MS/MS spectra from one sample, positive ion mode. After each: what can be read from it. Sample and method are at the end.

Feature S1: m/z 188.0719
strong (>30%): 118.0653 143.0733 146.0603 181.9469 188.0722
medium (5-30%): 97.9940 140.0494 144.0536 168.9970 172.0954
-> Composition C11H10NO2+; not identified further. A better scan would help confirm this. RT = 43 s.
Fragment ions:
  118.0653: C8H8N+
  140.0494: C10H6N+
  146.0603: C9H8NO+
  188.0722: C11H10NO2+ (precursor)

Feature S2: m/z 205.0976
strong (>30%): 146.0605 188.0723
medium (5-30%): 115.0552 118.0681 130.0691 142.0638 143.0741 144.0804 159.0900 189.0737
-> Composition C11H13N2O2+; not identified further. A better scan would help confirm this. RT = 44 s

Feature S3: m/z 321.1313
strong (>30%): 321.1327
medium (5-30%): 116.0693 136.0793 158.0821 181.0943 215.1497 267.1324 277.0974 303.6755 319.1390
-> By mass alone: 116.0693 C5H10NO2+. Formula: undetermined. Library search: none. RT = 46 s

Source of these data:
Organism: Homo sapiens
Acquired on: maXis
Preparation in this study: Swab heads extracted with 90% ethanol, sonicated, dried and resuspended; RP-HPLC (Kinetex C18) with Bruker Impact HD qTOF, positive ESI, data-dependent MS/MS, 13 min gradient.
This injection: method: RP C18 LC-MS/MS positive, maXis qTOF; material: feces (swab extract); extract: 90% ethanol
Dataset: AMG 500 antibiotics 09222016
Keywords: Fecal, American Gut, antibiotic
Accession: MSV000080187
